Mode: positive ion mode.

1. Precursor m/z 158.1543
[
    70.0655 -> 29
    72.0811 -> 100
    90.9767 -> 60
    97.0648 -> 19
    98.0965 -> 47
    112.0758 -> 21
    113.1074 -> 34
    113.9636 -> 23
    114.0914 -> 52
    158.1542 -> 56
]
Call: Likely formula C9H19NO ([M+H]+, ion C9H20NO+). Confidence 0.88. tR 4.9 min.
Peak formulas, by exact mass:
  m/z 158.1542 C9H20NO+ precursor
  m/z 114.0914 C6H12NO+ (loss of C3H8)
  m/z 98.0965 C6H12N+ (loss of C3H8O)
  m/z 72.0811 C4H10N+ (loss of C5H10O)
  m/z 70.0655 C4H8N+ (loss of C5H12O)

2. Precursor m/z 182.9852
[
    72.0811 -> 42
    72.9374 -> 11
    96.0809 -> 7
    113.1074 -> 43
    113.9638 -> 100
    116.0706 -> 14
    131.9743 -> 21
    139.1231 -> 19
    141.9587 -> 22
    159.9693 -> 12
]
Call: Likely inorganic or metal-containing ion. Confidence 0.80. tR 4.7 min.

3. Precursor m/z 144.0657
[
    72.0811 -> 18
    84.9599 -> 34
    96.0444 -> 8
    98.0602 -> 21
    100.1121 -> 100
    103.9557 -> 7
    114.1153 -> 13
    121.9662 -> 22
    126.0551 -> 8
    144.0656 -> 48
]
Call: The ion is C6H10NO3+. This ion alone may not settle the call. Some main peaks are unassigned, so the spectrum may be mixed. tR 4.7 min.

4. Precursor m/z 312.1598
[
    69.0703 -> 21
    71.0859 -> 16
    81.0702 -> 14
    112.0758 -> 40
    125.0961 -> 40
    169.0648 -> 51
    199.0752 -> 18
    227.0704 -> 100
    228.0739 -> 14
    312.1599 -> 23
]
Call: [M+H]+ of C19H21NO3, probably Piperettine, O=C(C=CC=CC=Cc1ccc2c(c1)OCO2)N1CCCCC1. Likely class: Benzodioxoles. Confidence 0.72. tR 4.8 min.
Ranked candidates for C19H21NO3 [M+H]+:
  72% Piperettine, O=C(C=CC=CC=Cc1ccc2c(c1)OCO2)N1CCCCC1
  28% not listed
Peak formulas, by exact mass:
  m/z 312.1599 C19H22NO3+ precursor
  m/z 227.0704 C14H11O3+ (loss of C5H11N)
  m/z 199.0752 C13H11O2+
  m/z 169.0648 C12H9O+
  m/z 125.0961 C8H13O+
  m/z 112.0758 C6H10NO+
  m/z 81.0702 C6H9+
  m/z 71.0859 C5H11+
  m/z 69.0703 C5H9+

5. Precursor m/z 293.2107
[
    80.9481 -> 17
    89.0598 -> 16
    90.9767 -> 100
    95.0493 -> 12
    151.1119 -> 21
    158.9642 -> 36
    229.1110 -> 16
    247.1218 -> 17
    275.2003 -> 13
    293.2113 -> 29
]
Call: Best ion formula, uncertain: C18H29O3+. This scan alone may not settle the call. Some main peaks are unassigned, so the spectrum may be mixed. tR 4.9 min.

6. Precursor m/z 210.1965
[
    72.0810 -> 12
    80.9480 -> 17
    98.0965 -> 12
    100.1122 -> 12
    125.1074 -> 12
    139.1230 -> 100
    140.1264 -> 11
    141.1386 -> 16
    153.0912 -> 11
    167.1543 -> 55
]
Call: Best ion formula, uncertain: C12H24N3+. Confidence 0.89. tR 4.7 min.
Peak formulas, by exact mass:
  m/z 167.1543 C10H19N2+ (loss of C2H5N)
  m/z 141.1386 C8H17N2+ (loss of C4H7N)
  m/z 139.1230 C8H15N2+ (loss of C4H9N)
  m/z 125.1074 C7H13N2+ (loss of C5H11N)
  m/z 100.1122 C6H14N+
  m/z 98.0965 C6H12N+
  m/z 72.0810 C4H10N+

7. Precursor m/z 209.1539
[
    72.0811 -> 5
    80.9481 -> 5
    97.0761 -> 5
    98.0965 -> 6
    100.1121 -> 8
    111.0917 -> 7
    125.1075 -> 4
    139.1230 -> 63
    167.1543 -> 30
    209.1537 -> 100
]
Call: Best ion formula, uncertain: C13H21O2+. This scan alone may not settle the call. tR 4.8 min.

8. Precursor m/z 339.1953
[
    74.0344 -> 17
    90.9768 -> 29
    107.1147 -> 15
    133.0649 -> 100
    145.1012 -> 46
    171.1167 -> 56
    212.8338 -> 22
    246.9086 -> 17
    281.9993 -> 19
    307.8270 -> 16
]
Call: The ion is C22H27O3+. Likely class: Benzene and substituted derivatives. This scan alone may not settle the call. Confidence 0.97. tR 4.8 min.
Peak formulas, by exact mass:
  m/z 171.1167 C13H15+
  m/z 145.1012 C11H13+
  m/z 133.0649 C9H9O+

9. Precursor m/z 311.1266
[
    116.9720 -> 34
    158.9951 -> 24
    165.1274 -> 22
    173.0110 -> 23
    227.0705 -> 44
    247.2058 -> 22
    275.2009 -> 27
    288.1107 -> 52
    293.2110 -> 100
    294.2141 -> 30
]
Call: Small ions: 165.1274 C11H17O+. tR 4.9 min.

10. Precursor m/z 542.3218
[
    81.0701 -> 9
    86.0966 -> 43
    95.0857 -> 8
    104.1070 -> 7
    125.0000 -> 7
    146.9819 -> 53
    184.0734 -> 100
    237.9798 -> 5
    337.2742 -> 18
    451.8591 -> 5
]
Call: Best ion formula, uncertain: C26H50NNaO7P+. Likely class: Glycerophospholipids. Confidence 0.87. tR 4.8 min.
Peak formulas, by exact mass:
  m/z 337.2742 C21H37O3+
  m/z 146.9819 C2H5NaO4P+
  m/z 104.1070 C5H14NO+
  m/z 95.0857 C7H11+
  m/z 86.0966 C5H12N+
  m/z 81.0701 C6H9+

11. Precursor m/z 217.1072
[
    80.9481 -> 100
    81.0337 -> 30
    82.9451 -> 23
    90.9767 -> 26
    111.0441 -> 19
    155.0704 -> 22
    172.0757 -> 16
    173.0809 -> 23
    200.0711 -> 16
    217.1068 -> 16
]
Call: Best ion formula, uncertain: C10H17O5+. This spectrum alone may not be enough to confirm it. Some main peaks are unassigned, so the spectrum may be mixed. tR 4.7 min.

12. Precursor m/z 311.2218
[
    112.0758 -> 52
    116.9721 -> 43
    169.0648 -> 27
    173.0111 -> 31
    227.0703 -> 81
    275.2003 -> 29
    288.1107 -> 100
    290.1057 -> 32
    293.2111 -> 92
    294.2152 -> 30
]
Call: Precursor loses H2O to 293.2111, 2 H2O to 275.2003. tR 4.9 min.

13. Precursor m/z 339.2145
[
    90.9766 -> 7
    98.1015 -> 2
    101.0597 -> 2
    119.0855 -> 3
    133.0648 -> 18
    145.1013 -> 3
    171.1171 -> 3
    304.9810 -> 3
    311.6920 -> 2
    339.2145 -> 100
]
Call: Best ion formula, uncertain: C17H32NaO5+. tR 4.8 min.
Peak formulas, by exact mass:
  m/z 339.2145 C17H32NaO5+ precursor
  m/z 171.1171 C13H15+
  m/z 145.1013 C11H13+
  m/z 133.0648 C9H9O+
  m/z 119.0855 C9H11+
  m/z 101.0597 C5H9O2+

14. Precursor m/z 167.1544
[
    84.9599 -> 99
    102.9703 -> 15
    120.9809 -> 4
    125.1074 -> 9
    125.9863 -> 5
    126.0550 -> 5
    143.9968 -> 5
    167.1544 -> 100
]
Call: Best ion formula, uncertain: C10H19N2+. This spectrum alone may not be enough to confirm it. Some main peaks are unassigned, so the spectrum may be mixed. tR 4.7 min.

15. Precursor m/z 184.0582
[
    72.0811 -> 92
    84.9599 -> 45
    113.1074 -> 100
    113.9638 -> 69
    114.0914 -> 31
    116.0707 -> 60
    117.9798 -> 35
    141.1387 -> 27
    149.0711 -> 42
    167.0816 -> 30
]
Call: Best ion formula, uncertain: C6H11NNaO4+. Some main peaks are unassigned, so the spectrum may be mixed. tR 4.9 min.

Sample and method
Organism or sample type: Homo sapiens
Acquired on: Q Exactive
This injection: material: human milk
